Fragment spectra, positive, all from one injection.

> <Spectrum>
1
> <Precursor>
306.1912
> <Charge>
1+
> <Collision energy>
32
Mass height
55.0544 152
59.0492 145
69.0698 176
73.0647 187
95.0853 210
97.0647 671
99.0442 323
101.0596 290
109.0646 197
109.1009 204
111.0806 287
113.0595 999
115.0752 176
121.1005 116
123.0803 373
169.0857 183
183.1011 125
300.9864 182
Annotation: Ion C14H28NO6+, likely [M+NH4]+ of C14H24O6; structure open. (p = 0.79). It comes off at 3.5 min.
Annotated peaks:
  115.0752 C6H11O2+ (loss of C8H17NO4)
  113.0595 C6H9O2+ (loss of C8H19NO4)
  111.0806 C7H11O+ (loss of C7H17NO5)
  109.1009 C8H13+ (loss of C6H15NO6)
  109.0646 C7H9O+ (loss of C7H19NO5)
  101.0596 C5H9O2+
  99.0442 C5H7O2+
  97.0647 C6H9O+
  95.0853 C7H11+
  73.0647 C4H9O+
  69.0698 C5H9+
  59.0492 C3H7O+
  55.0544 C4H7+

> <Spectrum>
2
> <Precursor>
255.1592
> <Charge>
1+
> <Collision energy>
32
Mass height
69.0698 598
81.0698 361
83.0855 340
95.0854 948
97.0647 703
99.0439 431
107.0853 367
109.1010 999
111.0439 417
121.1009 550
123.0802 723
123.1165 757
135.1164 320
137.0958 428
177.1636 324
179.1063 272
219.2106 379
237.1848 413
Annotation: Tentative composition C14H23O4+. (p = 0.87) The spectrum may be mixed. It comes off at 3.5 min.
Annotated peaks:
  179.1063 C11H15O2+ (loss of C3H8O2)
  177.1636 C13H21+ (loss of CH2O4)
  137.0958 C9H13O+ (loss of C5H10O3)
  135.1164 C10H15+ (loss of C4H8O4)
  111.0439 C6H7O2+ (loss of C8H16O2)
  109.1010 C8H13+ (loss of C6H10O4)
  107.0853 C8H11+ (loss of C6H12O4)
  99.0439 C5H7O2+ (loss of C9H16O2)
  97.0647 C6H9O+ (loss of C8H14O3)
  95.0854 C7H11+ (loss of C7H12O4)
  83.0855 C6H11+ (loss of C8H12O4)
  81.0698 C6H9+ (loss of C8H14O4)
  69.0698 C5H9+ (loss of C9H14O4)

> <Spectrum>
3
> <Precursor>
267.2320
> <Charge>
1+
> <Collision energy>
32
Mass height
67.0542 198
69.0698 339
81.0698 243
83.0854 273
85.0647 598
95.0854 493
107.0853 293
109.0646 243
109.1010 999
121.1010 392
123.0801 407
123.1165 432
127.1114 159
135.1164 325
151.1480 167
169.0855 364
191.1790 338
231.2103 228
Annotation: Ion C17H31O2+, likely [M+H]+ of C17H30O2; structure open. (p = 0.79) The spectrum may be mixed. It comes off at 3.5 min.
Annotated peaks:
  231.2103 C17H27+ (loss of 2 H2O)
  191.1790 C14H23+ (loss of C3H8O2)
  151.1480 C11H19+ (loss of C6H12O2)
  135.1164 C10H15+ (loss of C7H16O2)
  127.1114 C8H15O+ (loss of C9H16O)
  109.1010 C8H13+ (loss of C9H18O2)
  109.0646 C7H9O+ (loss of C10H22O)
  107.0853 C8H11+ (loss of C9H20O2)
  95.0854 C7H11+ (loss of C10H20O2)
  85.0647 C5H9O+ (loss of C12H22O)
  83.0854 C6H11+ (loss of C11H20O2)
  81.0698 C6H9+ (loss of C11H22O2)
  69.0698 C5H9+ (loss of C12H22O2)
  67.0542 C5H7+

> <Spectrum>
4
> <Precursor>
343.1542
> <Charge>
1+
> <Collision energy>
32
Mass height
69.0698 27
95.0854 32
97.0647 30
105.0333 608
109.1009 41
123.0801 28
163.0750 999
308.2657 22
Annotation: Tentatively Di(propylene glycol) dibenzoate, CC(COCC(C)OC(=O)c1ccccc1)OC(=O)c1ccccc1 (C20H22O5, [M+H]+). Class: Benzene and substituted derivatives. (p = 0.59). It comes off at 3.6 min.
Possible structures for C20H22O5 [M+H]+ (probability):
  Di(propylene glycol) dibenzoate, CC(COCC(C)OC(=O)c1ccccc1)OC(=O)c1ccccc1 (0.59)
  2-(2-benzoyloxypropoxy)propyl benzoate, CC(COC(=O)c1ccccc1)OCC(C)OC(=O)c1ccccc1 (0.11)
  3-(3-benzoyloxypropoxy)propyl benzoate, O=C(OCCCOCCCOC(=O)c1ccccc1)c1ccccc1 (0.10)
  2-(1-benzoyloxypropan-2-yloxy)propyl benzoate, CC(COC(=O)c1ccccc1)OC(C)COC(=O)c1ccccc1 (0.09)
  other (0.11)
Annotated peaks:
  163.0750 C10H11O2+ (loss of C10H12O3)
  109.1009 C8H13+
  105.0333 C7H5O+

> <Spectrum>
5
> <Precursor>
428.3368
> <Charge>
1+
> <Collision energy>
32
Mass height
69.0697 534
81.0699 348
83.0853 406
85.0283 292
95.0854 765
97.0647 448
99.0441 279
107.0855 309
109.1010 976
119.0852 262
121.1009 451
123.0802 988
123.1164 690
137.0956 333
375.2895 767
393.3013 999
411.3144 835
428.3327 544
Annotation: Formula candidates: C24H46NO5+, score 0.86. Assuming C24H46NO5+: main product ions: 393.3013 C24H41O4+, 375.2895 C24H39O3+, 137.0956 C9H13O+, 119.0852 C9H11+, 109.1010 C8H13+, 107.0855 C8H11+, 99.0441 C5H7O2+, 97.0647 C6H9O+, 95.0854 C7H11+, 85.0283 C4H5O2+, 83.0853 C6H11+, 81.0699 C6H9+, 69.0697 C5H9+. It comes off at 3.6 min.

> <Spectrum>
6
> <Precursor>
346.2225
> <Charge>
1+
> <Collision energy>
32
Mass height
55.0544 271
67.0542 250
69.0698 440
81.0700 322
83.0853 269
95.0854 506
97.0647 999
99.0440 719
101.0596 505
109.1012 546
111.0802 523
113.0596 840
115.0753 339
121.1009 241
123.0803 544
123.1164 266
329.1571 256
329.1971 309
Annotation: Ion C17H32NO6+, likely [M+NH4]+ of C17H28O6; structure open. (p = 0.84) The spectrum may be mixed. It comes off at 3.6 min.
Annotated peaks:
  329.1971 C17H29O6+ (loss of NH3)
  115.0753 C6H11O2+
  113.0596 C6H9O2+
  111.0802 C7H11O+
  109.1012 C8H13+
  101.0596 C5H9O2+
  99.0440 C5H7O2+
  97.0647 C6H9O+
  95.0854 C7H11+
  83.0853 C6H11+
  81.0700 C6H9+
  69.0698 C5H9+
  67.0542 C5H7+
  55.0544 C4H7+

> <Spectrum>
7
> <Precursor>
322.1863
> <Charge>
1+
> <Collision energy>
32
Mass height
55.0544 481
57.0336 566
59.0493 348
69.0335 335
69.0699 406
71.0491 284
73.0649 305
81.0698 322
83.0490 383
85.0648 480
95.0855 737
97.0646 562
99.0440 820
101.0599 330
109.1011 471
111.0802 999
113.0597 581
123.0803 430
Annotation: Ion C14H28NO7+, likely [M+NH4]+ of C14H24O7; structure open. (p = 0.75). It comes off at 3.6 min.
Annotated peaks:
  113.0597 C6H9O2+
  111.0802 C7H11O+
  109.1011 C8H13+
  101.0599 C5H9O2+
  99.0440 C5H7O2+
  97.0646 C6H9O+
  95.0855 C7H11+
  85.0648 C5H9O+
  83.0490 C5H7O+
  81.0698 C6H9+
  73.0649 C4H9O+
  71.0491 C4H7O+
  69.0699 C5H9+
  69.0335 C4H5O+
  59.0493 C3H7O+
  57.0336 C3H5O+
  55.0544 C4H7+

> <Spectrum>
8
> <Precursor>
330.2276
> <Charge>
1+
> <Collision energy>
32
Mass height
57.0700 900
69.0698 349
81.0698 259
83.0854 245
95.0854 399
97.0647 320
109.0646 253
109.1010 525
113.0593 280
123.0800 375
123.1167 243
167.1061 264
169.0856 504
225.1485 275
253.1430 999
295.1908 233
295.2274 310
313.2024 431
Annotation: Ion C17H32NO5+, likely [M+NH4]+ of C17H28O5; structure open. (p = 0.88) The spectrum may be mixed. It comes off at 3.6 min.
Annotated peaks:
  313.2024 C17H29O5+ (loss of NH3)
  295.1908 C17H27O4+ (loss of H2O + NH3)
  253.1430 C14H21O4+ (loss of C3H11NO)
  225.1485 C13H21O3+ (loss of C4H11NO2)
  169.0856 C9H13O3+ (loss of C8H19NO2)
  167.1061 C10H15O2+ (loss of C7H17NO3)
  113.0593 C6H9O2+
  109.1010 C8H13+
  109.0646 C7H9O+
  97.0647 C6H9O+
  95.0854 C7H11+
  83.0854 C6H11+
  81.0698 C6H9+
  69.0698 C5H9+
  57.0700 C4H9+

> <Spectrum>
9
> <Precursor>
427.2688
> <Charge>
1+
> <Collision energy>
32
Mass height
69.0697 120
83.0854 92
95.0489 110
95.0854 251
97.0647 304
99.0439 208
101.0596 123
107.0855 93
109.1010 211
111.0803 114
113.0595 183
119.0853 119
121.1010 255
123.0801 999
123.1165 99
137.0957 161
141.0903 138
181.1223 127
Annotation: Tentative composition C23H39O7+. This ion alone may not settle the call. (p = 0.53). It comes off at 3.7 min.
Annotated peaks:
  181.1223 C11H17O2+
  141.0903 C8H13O2+
  137.0957 C9H13O+
  119.0853 C9H11+
  113.0595 C6H9O2+
  111.0803 C7H11O+
  109.1010 C8H13+
  107.0855 C8H11+
  101.0596 C5H9O2+
  99.0439 C5H7O2+
  97.0647 C6H9O+
  95.0854 C7H11+
  95.0489 C6H7O+
  83.0854 C6H11+
  69.0697 C5H9+

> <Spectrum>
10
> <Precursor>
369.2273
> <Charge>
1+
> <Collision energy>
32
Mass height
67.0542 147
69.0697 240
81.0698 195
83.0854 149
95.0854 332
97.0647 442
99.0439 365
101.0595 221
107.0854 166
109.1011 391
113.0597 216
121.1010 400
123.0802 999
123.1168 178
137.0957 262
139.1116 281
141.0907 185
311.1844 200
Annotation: Ion C20H33O6+, likely [M+H]+ of C20H32O6; structure open. A better scan would help confirm this. (p = 0.75). It comes off at 3.7 min.
Annotated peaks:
  311.1844 C17H27O5+ (loss of C3H6O)
  141.0907 C8H13O2+
  139.1116 C9H15O+
  137.0957 C9H13O+
  113.0597 C6H9O2+
  109.1011 C8H13+
  107.0854 C8H11+
  101.0595 C5H9O2+
  99.0439 C5H7O2+
  97.0647 C6H9O+
  95.0854 C7H11+
  83.0854 C6H11+
  81.0698 C6H9+
  69.0697 C5H9+
  67.0542 C5H7+

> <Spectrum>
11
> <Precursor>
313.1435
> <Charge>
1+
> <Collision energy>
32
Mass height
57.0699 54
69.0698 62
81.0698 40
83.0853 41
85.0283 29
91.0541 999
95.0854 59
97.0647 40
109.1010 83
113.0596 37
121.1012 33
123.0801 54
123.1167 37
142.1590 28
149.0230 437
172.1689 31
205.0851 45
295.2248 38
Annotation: Likely Benzyl butyl phthalate, CCCCOC(=O)c1ccccc1C(=O)OCc1ccccc1 or a close isomer (C19H20O4, [M+H]+). (p = 0.89) The spectrum may be mixed. It comes off at 3.7 min.
Possible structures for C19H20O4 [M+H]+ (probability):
  Benzyl butyl phthalate, CCCCOC(=O)c1ccccc1C(=O)OCc1ccccc1 (0.89)
  other (0.11)
Annotated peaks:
  205.0851 C12H13O3+ (loss of C7H8O)
  149.0230 C8H5O3+ (loss of C11H16O)
  109.1010 C8H13+
  95.0854 C7H11+
  91.0541 C7H7+
  83.0853 C6H11+
  81.0698 C6H9+
  69.0698 C5H9+
  57.0699 C4H9+

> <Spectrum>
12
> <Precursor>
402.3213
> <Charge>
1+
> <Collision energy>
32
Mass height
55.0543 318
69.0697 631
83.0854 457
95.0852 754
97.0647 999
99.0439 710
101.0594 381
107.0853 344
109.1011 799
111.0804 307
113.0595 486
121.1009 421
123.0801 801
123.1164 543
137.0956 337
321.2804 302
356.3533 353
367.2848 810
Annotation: Ion C22H44NO5+, likely [M+NH4]+ of C22H40O5; structure open. (p = 0.79) The spectrum may be mixed. It comes off at 3.7 min.
Annotated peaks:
  367.2848 C22H39O4+ (loss of H2O + NH3)
  321.2804 C21H37O2+ (loss of CH7NO3)
  137.0956 C9H13O+
  113.0595 C6H9O2+
  111.0804 C7H11O+
  109.1011 C8H13+
  107.0853 C8H11+
  101.0594 C5H9O2+
  99.0439 C5H7O2+
  97.0647 C6H9O+
  95.0852 C7H11+
  83.0854 C6H11+
  69.0697 C5H9+
  55.0543 C4H7+

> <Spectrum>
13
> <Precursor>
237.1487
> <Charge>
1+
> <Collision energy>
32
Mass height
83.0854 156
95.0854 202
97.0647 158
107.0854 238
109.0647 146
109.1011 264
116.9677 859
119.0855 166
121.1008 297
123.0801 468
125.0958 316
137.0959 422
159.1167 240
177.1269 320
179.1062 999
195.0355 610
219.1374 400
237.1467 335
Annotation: Tentative composition C14H21O3+. (p = 0.85). It comes off at 3.8 min.
Annotated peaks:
  237.1467 C14H21O3+ precursor
  219.1374 C14H19O2+ (loss of H2O)
  179.1062 C11H15O2+ (loss of C3H6O)
  177.1269 C12H17O+ (loss of C2H4O2)
  159.1167 C12H15+ (loss of C2H6O3)
  137.0959 C9H13O+ (loss of C5H8O2)
  125.0958 C8H13O+ (loss of C6H8O2)
  119.0855 C9H11+ (loss of C5H10O3)
  109.1011 C8H13+ (loss of C6H8O3)
  109.0647 C7H9O+ (loss of C7H12O2)
  107.0854 C8H11+ (loss of C6H10O3)
  97.0647 C6H9O+ (loss of C8H12O2)
  95.0854 C7H11+ (loss of C7H10O3)
  83.0854 C6H11+ (loss of C8H10O3)

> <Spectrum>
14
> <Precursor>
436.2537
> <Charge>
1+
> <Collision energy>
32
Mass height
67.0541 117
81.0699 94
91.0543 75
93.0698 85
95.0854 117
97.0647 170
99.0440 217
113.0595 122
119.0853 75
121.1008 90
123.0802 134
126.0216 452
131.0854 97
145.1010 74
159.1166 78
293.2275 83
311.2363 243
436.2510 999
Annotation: Tentative composition C20H38NO9+. A better scan would help confirm this. (p = 0.79). It comes off at 3.8 min.
Annotated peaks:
  436.2510 C20H38NO9+ precursor
  159.1166 C12H15+
  145.1010 C11H13+
  131.0854 C10H11+
  119.0853 C9H11+
  113.0595 C6H9O2+
  99.0440 C5H7O2+
  97.0647 C6H9O+
  95.0854 C7H11+
  93.0698 C7H9+
  91.0543 C7H7+
  81.0699 C6H9+
  67.0541 C5H7+

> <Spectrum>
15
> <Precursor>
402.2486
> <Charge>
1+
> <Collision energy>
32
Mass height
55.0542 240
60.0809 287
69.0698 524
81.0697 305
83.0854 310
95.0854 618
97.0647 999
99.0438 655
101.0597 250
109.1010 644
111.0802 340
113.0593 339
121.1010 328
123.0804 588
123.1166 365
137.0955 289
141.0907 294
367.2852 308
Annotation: Tentative composition C20H36NO7+. (p = 0.76) The spectrum may be mixed. It comes off at 3.8 min.
Annotated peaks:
  141.0907 C8H13O2+
  137.0955 C9H13O+
  113.0593 C6H9O2+
  111.0802 C7H11O+
  109.1010 C8H13+
  101.0597 C5H9O2+
  99.0438 C5H7O2+
  97.0647 C6H9O+
  95.0854 C7H11+
  83.0854 C6H11+
  81.0697 C6H9+
  69.0698 C5H9+
  55.0542 C4H7+

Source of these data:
Organism or sample type: Mus musculus
MS platform: Thermo Q Exactive HF hybrid Orbitrap
Material: liver
Medium: standard chow diet
Study: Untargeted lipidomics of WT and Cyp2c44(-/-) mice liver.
